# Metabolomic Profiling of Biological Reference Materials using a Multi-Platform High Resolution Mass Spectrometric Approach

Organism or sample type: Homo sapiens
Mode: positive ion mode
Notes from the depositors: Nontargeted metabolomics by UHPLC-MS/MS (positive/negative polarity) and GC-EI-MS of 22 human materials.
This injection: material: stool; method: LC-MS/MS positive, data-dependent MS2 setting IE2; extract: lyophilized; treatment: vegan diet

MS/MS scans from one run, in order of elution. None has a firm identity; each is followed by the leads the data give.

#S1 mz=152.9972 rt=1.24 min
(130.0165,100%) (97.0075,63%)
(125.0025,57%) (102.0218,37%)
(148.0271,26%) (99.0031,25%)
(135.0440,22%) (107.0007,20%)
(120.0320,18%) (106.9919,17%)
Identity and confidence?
Likely aluminium adduct ion: AlC3H5NO3Na+. Estimated probability 0.57.

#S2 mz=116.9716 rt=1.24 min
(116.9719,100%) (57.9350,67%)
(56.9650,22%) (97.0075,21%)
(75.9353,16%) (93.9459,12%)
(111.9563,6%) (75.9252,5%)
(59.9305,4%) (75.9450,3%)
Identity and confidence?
Reads as inorganic or metal-containing ion. Estimated probability 0.80.

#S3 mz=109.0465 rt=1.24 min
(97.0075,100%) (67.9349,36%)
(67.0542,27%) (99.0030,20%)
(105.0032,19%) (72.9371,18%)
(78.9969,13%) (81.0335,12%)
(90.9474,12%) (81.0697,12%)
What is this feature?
Unknown.

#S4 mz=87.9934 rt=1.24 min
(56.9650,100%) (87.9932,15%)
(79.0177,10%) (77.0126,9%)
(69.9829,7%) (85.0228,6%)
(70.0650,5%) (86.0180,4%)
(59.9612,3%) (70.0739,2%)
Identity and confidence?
Reads as inorganic or metal-containing ion. A better scan would help confirm this. Estimated probability 0.78.

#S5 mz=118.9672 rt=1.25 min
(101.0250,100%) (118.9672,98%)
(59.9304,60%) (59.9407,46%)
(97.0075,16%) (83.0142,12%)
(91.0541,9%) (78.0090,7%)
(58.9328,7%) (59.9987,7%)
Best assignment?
Reads as inorganic or metal-containing ion. A better scan would help confirm this. Estimated probability 0.78.

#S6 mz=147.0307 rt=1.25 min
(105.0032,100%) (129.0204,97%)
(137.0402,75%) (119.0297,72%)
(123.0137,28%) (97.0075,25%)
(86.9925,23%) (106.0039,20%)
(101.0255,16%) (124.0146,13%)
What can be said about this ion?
Losses from the precursor: H2O to 129.0204, CH2O2 to 101.0255.

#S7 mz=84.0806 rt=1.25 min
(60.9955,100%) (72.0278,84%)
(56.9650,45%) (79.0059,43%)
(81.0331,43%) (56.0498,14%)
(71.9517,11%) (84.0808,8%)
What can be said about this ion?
Ion formula probably C5H10N+. Much of the strong signal is not assigned to this ion.

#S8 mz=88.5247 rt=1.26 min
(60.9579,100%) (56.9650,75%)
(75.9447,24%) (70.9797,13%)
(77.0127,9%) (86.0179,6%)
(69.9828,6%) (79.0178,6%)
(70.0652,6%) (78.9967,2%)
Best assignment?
Unassigned.

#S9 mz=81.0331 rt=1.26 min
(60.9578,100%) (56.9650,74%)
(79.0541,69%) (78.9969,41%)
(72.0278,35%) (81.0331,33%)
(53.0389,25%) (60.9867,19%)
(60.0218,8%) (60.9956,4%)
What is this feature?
Ion formula C5H5O+; adduct and structure open. A better scan would help confirm this. Much of the strong signal is not assigned to this ion.

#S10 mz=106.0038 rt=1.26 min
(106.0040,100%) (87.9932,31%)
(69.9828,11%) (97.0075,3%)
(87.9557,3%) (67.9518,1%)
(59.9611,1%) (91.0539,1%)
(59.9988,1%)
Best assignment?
Losses from the precursor: H2O to 87.9932, 2 H2O to 69.9828.

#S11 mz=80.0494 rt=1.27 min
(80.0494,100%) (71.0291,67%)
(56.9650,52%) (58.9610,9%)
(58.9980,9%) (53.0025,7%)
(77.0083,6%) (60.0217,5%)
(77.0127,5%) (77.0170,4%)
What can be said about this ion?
Ion formula probably C5H6N+. This spectrum alone may not be enough to confirm it.

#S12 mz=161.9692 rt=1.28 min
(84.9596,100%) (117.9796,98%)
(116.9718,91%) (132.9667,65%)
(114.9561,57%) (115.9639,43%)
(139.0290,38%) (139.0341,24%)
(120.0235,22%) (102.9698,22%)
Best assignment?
Reads as inorganic or metal-containing ion. Estimated probability 0.80.

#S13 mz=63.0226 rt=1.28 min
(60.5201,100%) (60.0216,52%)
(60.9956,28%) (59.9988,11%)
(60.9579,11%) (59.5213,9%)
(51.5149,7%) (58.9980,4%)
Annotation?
Ion formula probably C5H3+. Another ion of the same compound would help confirm this. Much of the strong signal is not assigned to this ion.

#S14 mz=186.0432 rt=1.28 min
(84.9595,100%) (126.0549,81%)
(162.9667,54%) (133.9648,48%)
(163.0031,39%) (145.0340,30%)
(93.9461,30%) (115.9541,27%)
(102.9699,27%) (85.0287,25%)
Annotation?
No confident match or formula.

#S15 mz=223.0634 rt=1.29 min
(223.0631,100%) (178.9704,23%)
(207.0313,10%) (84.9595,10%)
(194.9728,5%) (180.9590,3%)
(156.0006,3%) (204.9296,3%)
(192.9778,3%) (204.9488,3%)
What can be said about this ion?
Likely magnesium adduct ion: MgC10H15O2S+. A better scan would help confirm this. Estimated probability 0.94.

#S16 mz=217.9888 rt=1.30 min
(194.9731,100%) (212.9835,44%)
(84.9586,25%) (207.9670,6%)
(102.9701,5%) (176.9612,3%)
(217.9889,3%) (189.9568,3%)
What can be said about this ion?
Reads as inorganic or metal-containing ion. Estimated probability 0.80.

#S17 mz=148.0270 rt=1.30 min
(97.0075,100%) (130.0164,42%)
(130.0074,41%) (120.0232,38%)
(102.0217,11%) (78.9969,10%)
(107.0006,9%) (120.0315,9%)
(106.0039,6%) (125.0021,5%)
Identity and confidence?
Losses from the precursor: H2O to 130.0164, CH2O2 to 102.0217.

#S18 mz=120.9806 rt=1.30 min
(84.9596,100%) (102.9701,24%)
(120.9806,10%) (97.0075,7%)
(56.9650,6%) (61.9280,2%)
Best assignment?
Reads as inorganic or metal-containing ion. Estimated probability 0.80.

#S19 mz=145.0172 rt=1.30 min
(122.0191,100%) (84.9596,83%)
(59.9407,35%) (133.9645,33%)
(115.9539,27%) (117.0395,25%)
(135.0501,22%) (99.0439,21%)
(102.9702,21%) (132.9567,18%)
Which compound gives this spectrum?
Losses from the precursor: C3H6 to 102.9702. By mass alone: 99.0439 C5H7O2+.

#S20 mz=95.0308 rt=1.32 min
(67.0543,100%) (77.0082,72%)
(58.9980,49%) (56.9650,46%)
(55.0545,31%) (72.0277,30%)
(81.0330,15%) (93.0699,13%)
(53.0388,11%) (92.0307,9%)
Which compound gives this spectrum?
No confident match or formula.

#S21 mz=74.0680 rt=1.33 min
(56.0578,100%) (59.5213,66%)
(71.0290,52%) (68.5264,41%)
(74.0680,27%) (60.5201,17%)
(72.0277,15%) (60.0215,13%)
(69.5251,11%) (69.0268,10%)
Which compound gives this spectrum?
Ion formula C4H9O+; adduct and structure open. What was isolated is the M+1 isotope of that ion.

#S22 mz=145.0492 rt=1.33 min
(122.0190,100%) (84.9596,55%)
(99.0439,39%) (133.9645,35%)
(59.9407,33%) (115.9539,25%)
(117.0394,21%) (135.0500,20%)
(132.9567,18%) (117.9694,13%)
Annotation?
Ion formula C6H9O4+; adduct and structure open. Much of the strong signal is not assigned to this ion.

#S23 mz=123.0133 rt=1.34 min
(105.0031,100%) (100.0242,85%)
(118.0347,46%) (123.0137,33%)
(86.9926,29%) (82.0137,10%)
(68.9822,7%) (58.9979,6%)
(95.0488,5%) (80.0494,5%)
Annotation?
Losses from the precursor: H2O to 105.0031, 2 H2O to 86.9926.

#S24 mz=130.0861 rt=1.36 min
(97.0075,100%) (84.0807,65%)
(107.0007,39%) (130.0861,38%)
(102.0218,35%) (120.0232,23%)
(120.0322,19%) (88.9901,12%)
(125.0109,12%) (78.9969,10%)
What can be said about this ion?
Ion formula C6H12NO2+; adduct and structure open. Much of the strong signal is not assigned to this ion.

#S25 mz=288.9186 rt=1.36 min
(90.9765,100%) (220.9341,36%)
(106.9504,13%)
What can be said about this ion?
Reads as inorganic or metal-containing ion. Estimated probability 0.80.

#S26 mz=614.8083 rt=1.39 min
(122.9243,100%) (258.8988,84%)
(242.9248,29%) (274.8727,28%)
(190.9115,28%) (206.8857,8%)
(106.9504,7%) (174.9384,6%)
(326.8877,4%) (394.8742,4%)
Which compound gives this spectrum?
Reads as inorganic or metal-containing ion. Estimated probability 0.80.

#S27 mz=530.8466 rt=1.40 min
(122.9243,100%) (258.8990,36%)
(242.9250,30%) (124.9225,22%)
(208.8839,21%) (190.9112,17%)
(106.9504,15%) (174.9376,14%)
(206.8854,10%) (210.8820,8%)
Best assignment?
Reads as inorganic or metal-containing ion. Estimated probability 0.80.

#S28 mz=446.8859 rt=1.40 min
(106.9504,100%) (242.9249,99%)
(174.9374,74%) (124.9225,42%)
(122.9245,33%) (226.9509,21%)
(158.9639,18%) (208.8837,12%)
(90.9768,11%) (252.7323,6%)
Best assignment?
Reads as inorganic or metal-containing ion. Estimated probability 0.80.

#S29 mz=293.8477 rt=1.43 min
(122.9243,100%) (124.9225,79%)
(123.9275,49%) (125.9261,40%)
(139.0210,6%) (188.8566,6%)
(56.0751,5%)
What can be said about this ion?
Reads as inorganic or metal-containing ion. Estimated probability 0.80.

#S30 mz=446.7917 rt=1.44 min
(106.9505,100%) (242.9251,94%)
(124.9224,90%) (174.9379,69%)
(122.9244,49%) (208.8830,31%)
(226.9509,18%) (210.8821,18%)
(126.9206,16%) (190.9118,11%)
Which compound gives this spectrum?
Reads as inorganic or metal-containing ion. Estimated probability 0.65.
